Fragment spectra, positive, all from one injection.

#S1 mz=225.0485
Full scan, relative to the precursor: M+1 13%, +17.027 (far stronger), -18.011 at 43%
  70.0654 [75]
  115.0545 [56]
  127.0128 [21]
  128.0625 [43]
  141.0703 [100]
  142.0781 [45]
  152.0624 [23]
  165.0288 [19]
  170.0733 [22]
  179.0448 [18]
Neutral losses: CH2O2 to 179.0448, C2H4O2 to 165.0288. Tentative formulas, best first: C13H9N2S+ (score 0.34, explains 49%). RT = 98 s CE 53.

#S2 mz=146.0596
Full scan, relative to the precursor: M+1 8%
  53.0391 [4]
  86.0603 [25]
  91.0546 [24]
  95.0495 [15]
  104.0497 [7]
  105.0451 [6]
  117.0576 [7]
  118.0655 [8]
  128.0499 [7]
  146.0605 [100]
Composition C9H8NO+; not identified further. Possibly formed in the source. (p = 1.00). RT = 94 s CE 53.
Peaks:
- 146.0605 = C9H8NO+ (precursor)
- 128.0499 = C9H6N+ (H2O lost)
- 118.0655 = C8H8N+ (CO lost)
- 117.0576 = C8H7N+•
- 104.0497 = C7H6N+ (C2H2O lost)
- 91.0546 = C7H7+ (C2HNO lost)
- 53.0391 = C4H5+ (C5H3NO lost)

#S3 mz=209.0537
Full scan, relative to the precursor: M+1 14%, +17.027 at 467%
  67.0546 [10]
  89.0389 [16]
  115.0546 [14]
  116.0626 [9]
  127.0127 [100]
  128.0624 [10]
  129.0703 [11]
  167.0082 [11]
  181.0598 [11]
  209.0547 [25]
Composition C12H12ClO+; not identified further. The selected precursor is its M+2 isotope peak. RT = 104 s CE 53.

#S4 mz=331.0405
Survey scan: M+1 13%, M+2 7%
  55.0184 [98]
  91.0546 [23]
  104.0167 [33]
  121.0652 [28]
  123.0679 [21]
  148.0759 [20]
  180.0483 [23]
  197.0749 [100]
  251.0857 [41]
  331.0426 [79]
Ion C12H15N2O5S2+, likely [M+H]+ of C12H14N2O5S2; structure open. (p = 0.74). RT = 97 s CE 53.
Peaks:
- 331.0426 = C12H15N2O5S2+ (precursor)
- 251.0857 = C12H15N2O2S+ (SO3 lost)
- 197.0749 = C9H13N2OS+
- 180.0483 = C9H10NOS+
- 148.0759 = C9H10NO+
- 123.0679 = C7H9NO+•
- 121.0652 = C8H9O+
- 104.0167 = C3H6NOS+
- 91.0546 = C7H7+
- 55.0184 = C3H3O+
Chance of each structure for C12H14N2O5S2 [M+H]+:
- 9% Cc1ccc(OS(=O)(=O)O)c(C)c1NC1=NC(=O)CCS1 (in silico)
- 6% Cc1cc(OS(=O)(=O)O)cc(C)c1NC1=NC(=O)CCS1 (in silico)
- 85% none of these

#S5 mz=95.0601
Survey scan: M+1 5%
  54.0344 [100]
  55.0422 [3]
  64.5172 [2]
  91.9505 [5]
Composition C5H7N2+; not identified further. (p = 1.00). RT = 97 s CE 53.
Peaks:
- 54.0344 = C3H4N+ (C2H3N lost)

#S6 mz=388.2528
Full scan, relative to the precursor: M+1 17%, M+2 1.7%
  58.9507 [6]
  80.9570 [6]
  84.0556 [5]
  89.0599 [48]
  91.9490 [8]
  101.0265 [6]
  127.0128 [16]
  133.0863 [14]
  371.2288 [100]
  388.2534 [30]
[M+NH4]+ of C16H34O9, probably Octaethylene glycol, OCCOCCOCCOCCOCCOCCOCCOCCO. Likely class: Organooxygen compounds. (p = 0.73). RT = 98 s CE 53.
Peaks:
- 388.2534 = C16H38NO9+ (precursor)
- 371.2288 = C16H35O9+ (NH3 lost)
- 133.0863 = C6H13O3+ (*CCOCCOCCO)
- 89.0599 = C4H9O2+ (*CCOCCO)
Chance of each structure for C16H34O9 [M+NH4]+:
- 73% Octaethylene glycol, OCCOCCOCCOCCOCCOCCOCCOCCO
- 27% none of these

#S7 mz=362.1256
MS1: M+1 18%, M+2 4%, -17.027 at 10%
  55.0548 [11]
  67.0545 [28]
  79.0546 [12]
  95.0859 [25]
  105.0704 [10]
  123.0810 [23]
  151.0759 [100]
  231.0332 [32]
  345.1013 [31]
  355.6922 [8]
Tentatively gamma-CEHC sulfate, Cc1c(OS(=O)(=O)O)cc2c(c1C)OC(C)(CCC(=O)O)CC2 (C15H20O7S, [M+NH4]+). (p = 0.54). RT = 101 s CE 53.
Peaks:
- 345.1013 = C15H21O7S+ (NH3 lost)
- 231.0332 = C9H11O5S+
- 151.0759 = C9H11O2+
- 123.0810 = C8H11O+
- 105.0704 = C8H9+
- 95.0859 = C7H11+
- 79.0546 = C6H7+
- 67.0545 = C5H7+
- 55.0548 = C4H7+
Chance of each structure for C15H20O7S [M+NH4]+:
- 54% gamma-CEHC sulfate, Cc1c(OS(=O)(=O)O)cc2c(c1C)OC(C)(CCC(=O)O)CC2
- 46% none of these

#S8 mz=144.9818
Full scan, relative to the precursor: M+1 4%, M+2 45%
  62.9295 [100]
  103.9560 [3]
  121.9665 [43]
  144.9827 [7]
Likely inorganic or metal-containing ion. (p = 0.80). RT = 101 s CE 53.

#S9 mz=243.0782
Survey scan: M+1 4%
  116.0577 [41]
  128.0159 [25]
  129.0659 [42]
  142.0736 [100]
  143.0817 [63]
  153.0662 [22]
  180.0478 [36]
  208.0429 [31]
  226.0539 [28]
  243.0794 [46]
Neutral losses: NH3 to 226.0539, H2O + NH3 to 208.0429. RT = 103 s CE 53.

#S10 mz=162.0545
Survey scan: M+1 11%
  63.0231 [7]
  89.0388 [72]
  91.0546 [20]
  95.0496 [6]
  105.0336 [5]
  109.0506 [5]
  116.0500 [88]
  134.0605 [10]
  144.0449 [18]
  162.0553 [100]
Tentatively 2,4-Quinolinediol, Oc1cc(O)c2ccccc2n1 (C9H7NO2, [M+H]+). Likely class: Quinolines and derivatives. (p = 0.61). RT = 94 s CE 53.
Peaks:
- 162.0553 = C9H8NO2+ (precursor)
- 144.0449 = C9H6NO+ (H2O lost)
- 134.0605 = C8H8NO+ (CO lost)
- 116.0500 = C8H6N+ (CH2O2 lost)
- 105.0336 = C7H5O+ (C2H3NO lost)
- 95.0496 = C6H7O+ (C3HNO lost)
- 91.0546 = C7H7+ (C2HNO2 lost)
- 89.0388 = C7H5+ (C2H3NO2 lost)
- 63.0231 = C5H3+ (C4H5NO2 lost)
Chance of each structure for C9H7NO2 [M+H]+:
- 61% 2,4-Quinolinediol, Oc1cc(O)c2ccccc2n1
- 4% 2,8-Quinolinediol, O=c1ccc2cccc(O)c2[nH]1
- 35% none of these

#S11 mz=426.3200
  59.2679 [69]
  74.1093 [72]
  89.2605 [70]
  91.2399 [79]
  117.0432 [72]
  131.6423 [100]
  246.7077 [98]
Composition C24H44NO5+; not identified further. A better scan would help confirm this. Some main peaks are unassigned, so the spectrum may be mixed. RT = 100 s CE 53.

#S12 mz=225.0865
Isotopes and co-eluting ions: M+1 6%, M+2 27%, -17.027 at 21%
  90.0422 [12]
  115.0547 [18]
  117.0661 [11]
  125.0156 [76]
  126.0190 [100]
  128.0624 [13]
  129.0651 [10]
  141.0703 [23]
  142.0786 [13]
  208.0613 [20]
Composition C12H15ClNO+; not identified further. The selected precursor is its M+1 isotope peak. RT = 104 s CE 53.

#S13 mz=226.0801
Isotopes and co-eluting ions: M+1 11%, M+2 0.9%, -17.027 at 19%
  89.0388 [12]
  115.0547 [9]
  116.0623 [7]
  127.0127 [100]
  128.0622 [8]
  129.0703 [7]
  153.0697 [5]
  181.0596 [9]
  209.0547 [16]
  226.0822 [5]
Composition C12H15ClNO+; not identified further. The selected precursor is its M+2 isotope peak. RT = 101 s CE 53.

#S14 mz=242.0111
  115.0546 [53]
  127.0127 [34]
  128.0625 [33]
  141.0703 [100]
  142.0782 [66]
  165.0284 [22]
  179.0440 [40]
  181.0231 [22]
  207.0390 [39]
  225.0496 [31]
Composition C9H8NO5S+; not identified further. A better scan would help confirm this. Some main peaks are unassigned, so the spectrum may be mixed. The spectrum may be mixed. RT = 100 s CE 53.

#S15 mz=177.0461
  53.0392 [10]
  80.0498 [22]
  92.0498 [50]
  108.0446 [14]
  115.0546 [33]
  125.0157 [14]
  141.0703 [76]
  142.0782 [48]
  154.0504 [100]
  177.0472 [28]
Composition C11H10Cl+; not identified further. A better scan would help confirm this. The spectrum may be mixed. RT = 100 s CE 53.

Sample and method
Species: Rattus norvegicus
MS platform: Thermo Q Exactive Orbitrap
Health: control (group housed)
Treatment: vehicle (saline)
Material: serum
Time: 3 weeks treatment
Run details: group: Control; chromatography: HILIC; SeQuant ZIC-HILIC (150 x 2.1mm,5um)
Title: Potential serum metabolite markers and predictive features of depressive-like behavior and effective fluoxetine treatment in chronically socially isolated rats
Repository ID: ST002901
